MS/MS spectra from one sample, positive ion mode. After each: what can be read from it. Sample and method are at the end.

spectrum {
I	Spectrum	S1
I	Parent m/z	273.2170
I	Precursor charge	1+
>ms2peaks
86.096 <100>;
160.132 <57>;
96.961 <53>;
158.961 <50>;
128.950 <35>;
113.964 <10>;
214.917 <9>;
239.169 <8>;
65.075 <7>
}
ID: C14H29N2O3+; most likely C14H28N2O3 as [M+H]+. No structure assigned. Class: Carboxylic acids and derivatives. A better scan would help confirm this. Eluted at 8.1 min.
Peak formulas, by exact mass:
86.096: C5H12N+ (loss of C9H17NO3)
160.132: C8H18NO2+ (loss of C6H11NO)

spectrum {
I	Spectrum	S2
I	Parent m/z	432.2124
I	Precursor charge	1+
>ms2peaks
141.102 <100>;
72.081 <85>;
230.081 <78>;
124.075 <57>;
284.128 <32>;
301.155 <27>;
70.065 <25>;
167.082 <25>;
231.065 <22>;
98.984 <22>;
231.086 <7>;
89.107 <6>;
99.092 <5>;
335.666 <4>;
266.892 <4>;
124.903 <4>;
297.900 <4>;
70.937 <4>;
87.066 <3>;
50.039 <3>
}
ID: [2M+NH4]+ of C11H13NO3; best candidate, uncertain: 3-(4-hydroxy-3-methoxyphenyl)-N-methylprop-2-enamide, CNC(=O)C=Cc1ccc(O)c(OC)c1. Another ion of the same compound would help confirm this. Eluted at 8.2 min.
Peak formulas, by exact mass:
70.065: C4H8N+
72.081: C4H10N+
89.107: C4H13N2+
99.092: C5H11N2+
124.075: C7H10NO+
141.102: C7H13N2O+
167.082: C8H11N2O2+
230.081: C13H12NO3+
231.065: C13H11O4+
284.128: C17H18NO3+ (loss of C5H12N2O3)
301.155: C17H21N2O3+ (loss of C5H9NO3)

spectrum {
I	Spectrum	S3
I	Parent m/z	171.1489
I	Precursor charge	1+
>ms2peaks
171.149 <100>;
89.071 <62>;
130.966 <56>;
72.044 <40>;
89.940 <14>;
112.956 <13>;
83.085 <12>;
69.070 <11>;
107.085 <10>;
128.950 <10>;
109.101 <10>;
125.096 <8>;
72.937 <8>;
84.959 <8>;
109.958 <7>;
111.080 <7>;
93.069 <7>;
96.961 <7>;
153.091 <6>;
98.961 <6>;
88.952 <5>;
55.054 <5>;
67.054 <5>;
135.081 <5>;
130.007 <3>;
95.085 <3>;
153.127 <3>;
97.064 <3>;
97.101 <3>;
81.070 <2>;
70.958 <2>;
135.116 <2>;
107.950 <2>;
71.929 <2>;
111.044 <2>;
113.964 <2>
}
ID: Tentatively 3-Cyclohexyl-1,1-dimethylurea, CN(C)C(=O)NC1CCCCC1 or a related isomer (C9H18N2O, [M+H]+). Eluted at 8.0 min.
Possible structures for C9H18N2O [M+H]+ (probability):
3-Cyclohexyl-1,1-dimethylurea, CN(C)C(=O)NC1CCCCC1: 21%
other: 79%
Peak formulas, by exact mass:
55.054: C4H7+ (loss of C5H12N2O)
67.054: C5H7+ (loss of C4H12N2O)
69.070: C5H9+ (loss of C4H10N2O)
72.044: C3H6NO+ (loss of C6H13N)
83.085: C6H11+ (loss of C3H8N2O)
89.071: C3H9N2O+ (loss of C6H10)
93.069: C7H9+ (loss of C2H10N2O)
95.085: C7H11+ (loss of C2H8N2O)
97.064: C6H9O+ (loss of C3H10N2)
97.101: C7H13+ (loss of C2H6N2O)
107.085: C8H11+ (loss of CH8N2O)
109.101: C8H13+ (loss of CH6N2O)
111.080: C7H11O+ (loss of C2H8N2)
125.096: C8H13O+ (loss of CH6N2)
171.149: C9H19N2O+ (precursor)

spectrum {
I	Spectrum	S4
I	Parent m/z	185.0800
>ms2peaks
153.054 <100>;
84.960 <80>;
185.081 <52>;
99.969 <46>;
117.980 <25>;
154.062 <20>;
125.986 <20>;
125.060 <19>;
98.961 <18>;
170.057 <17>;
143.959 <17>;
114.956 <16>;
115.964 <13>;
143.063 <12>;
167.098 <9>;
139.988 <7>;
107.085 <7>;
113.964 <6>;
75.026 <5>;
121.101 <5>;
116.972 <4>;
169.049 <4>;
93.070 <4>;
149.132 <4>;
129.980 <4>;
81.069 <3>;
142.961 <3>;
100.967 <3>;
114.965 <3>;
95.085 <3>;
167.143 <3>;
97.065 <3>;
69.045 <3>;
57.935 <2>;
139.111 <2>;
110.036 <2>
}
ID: C9H13O4+; most likely C9H12O4 as [M+H]+. No structure assigned. Some main peaks are unassigned, so the spectrum may be mixed. Eluted at 8.5 min.

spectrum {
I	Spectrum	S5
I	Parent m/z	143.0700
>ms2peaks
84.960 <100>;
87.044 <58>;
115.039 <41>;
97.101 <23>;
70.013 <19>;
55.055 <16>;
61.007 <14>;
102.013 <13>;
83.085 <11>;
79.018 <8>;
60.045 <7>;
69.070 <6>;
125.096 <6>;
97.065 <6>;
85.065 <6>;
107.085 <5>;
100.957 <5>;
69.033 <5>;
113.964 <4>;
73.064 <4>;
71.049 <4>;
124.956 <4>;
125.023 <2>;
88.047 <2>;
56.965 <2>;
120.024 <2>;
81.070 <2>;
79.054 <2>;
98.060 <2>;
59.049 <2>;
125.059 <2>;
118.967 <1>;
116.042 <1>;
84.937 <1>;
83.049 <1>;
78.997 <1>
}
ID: C7H11O3+; most likely C7H10O3 as [M+H]+. No structure assigned. Some main peaks are unassigned, so the spectrum may be mixed. Eluted at 8.2 min.

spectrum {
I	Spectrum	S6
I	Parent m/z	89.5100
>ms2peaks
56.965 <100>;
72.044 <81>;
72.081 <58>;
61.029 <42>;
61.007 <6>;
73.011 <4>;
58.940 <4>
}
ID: No confident formula. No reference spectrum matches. Eluted at 8.5 min.

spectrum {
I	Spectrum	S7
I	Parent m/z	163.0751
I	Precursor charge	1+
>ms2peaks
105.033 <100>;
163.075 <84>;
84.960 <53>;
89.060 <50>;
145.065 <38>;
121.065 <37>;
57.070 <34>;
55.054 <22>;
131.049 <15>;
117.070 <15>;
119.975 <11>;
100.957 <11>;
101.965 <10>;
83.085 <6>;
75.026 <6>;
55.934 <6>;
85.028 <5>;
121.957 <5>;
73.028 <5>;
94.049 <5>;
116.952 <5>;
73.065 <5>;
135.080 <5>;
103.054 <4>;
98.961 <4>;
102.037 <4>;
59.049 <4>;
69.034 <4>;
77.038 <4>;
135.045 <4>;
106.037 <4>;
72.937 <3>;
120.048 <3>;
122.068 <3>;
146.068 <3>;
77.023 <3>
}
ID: C10H11O2+; most likely C10H10O2 as [M+H]+. No structure assigned. Eluted at 8.3 min.
Possible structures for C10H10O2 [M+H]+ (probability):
Benzoylacetone, CC(=O)CC(=O)c1ccccc1: 17%
other: 83%
Peak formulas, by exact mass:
55.054: C4H7+ (loss of C6H4O2)
73.028: C3H5O2+ (loss of C7H6)
85.028: C4H5O2+ (loss of C6H6)
103.054: C8H7+ (loss of C2H4O2)
105.033: C7H5O+ (loss of C3H6O)
117.070: C9H9+ (loss of CH2O2)
121.065: C8H9O+ (loss of C2H2O)
131.049: C9H7O+ (loss of CH4O)
135.080: C9H11O+ (loss of CO)
145.065: C10H9O+ (loss of H2O)
163.075: C10H11O2+ (precursor)

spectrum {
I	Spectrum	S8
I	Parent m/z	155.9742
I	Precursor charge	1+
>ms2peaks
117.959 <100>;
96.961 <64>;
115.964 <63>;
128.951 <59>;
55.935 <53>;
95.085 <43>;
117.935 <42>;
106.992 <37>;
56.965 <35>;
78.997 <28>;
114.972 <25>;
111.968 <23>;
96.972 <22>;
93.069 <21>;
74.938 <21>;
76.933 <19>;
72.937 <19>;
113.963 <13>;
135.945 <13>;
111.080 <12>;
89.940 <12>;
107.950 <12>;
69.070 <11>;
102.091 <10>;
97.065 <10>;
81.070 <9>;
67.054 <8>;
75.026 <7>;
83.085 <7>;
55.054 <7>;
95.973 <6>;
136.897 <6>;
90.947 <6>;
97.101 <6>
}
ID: Likely inorganic or metal-containing ion. Eluted at 8.5 min.

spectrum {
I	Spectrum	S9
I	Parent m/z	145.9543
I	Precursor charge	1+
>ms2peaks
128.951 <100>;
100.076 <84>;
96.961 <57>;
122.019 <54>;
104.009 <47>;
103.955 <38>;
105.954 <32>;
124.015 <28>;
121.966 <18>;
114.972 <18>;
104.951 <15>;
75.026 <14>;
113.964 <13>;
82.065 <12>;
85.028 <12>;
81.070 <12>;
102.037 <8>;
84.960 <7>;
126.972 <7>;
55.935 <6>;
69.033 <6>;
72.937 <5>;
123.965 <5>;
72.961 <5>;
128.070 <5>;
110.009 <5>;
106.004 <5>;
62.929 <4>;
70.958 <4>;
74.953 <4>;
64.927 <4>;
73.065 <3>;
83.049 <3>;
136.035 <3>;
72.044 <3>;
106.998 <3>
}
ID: Likely inorganic or metal-containing ion. Eluted at 8.3 min.

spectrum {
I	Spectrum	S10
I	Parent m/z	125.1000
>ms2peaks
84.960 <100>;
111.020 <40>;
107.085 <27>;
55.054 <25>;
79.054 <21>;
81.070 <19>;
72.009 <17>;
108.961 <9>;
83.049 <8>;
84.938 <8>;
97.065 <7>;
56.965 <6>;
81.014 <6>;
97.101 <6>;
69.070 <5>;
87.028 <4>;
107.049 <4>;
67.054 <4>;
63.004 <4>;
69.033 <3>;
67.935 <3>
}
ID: No confident formula. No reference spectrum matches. Eluted at 8.5 min.

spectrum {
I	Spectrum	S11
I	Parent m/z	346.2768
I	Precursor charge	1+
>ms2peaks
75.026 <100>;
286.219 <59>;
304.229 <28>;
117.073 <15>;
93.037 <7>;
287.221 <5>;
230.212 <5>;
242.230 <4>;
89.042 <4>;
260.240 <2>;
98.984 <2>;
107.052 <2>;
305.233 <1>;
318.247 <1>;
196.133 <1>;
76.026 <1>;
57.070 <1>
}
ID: Losses from the precursor: C3H6 to 304.229. Ranked ion formulas (unconfirmed): C19H40NO2S+ (score 0.22, explains 81%). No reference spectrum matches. Eluted at 8.4 min.

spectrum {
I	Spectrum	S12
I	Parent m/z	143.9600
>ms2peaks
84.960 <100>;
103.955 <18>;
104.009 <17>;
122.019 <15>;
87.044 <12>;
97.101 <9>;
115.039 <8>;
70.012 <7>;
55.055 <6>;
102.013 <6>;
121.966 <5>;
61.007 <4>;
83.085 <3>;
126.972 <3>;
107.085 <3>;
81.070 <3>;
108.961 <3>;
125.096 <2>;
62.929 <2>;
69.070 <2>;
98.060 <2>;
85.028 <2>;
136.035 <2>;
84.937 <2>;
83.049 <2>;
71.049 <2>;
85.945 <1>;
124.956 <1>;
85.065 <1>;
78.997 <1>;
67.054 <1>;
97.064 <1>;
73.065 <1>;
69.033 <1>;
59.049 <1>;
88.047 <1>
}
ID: No confident formula. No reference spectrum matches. Eluted at 8.2 min.

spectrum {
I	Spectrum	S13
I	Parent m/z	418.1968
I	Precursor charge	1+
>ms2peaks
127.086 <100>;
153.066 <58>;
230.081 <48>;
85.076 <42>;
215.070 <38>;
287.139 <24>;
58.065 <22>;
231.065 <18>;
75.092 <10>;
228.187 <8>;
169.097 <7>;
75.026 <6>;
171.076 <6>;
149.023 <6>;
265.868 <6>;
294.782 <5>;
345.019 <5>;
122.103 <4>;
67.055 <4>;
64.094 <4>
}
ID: Small ions: 85.076 C4H9N2+, 75.092 C3H11N2+, 58.065 C3H8N+. Ranked ion formulas (unconfirmed): C21H28N3O6+ (score 0.12, explains 83%). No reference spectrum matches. Eluted at 8.1 min.

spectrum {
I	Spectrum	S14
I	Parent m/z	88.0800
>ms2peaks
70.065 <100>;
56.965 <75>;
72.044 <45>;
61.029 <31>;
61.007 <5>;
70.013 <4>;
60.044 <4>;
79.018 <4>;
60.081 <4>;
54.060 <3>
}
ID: No confident formula. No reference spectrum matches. Eluted at 8.5 min.

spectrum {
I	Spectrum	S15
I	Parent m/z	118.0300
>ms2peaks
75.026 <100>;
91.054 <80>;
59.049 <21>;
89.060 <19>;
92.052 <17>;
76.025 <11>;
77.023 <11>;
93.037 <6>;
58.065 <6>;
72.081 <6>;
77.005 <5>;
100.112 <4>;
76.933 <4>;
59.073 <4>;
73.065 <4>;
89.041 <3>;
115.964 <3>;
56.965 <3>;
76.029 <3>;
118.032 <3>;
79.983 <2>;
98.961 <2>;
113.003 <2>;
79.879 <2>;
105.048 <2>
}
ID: Tentative composition C4H8NOS+. Eluted at 8.5 min.

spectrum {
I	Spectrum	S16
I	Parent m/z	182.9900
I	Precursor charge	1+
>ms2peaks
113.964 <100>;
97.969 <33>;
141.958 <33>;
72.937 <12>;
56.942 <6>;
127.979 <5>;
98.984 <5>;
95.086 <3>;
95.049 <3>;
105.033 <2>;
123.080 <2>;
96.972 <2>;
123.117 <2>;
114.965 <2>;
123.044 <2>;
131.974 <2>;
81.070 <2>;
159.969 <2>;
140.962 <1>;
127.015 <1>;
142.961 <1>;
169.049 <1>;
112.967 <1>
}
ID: Likely inorganic or metal-containing ion. Eluted at 8.4 min.

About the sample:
Listed for the study as a whole: Bacteria, Fungi
Acquired on: Q Exactive Plus
Preparation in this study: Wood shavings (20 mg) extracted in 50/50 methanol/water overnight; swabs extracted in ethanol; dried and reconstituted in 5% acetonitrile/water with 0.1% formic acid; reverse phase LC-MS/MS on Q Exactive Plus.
Extract: ethanol swab extract
Material: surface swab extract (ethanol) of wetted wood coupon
Method: reverse phase LC-MS/MS, Q Exactive Plus
Project: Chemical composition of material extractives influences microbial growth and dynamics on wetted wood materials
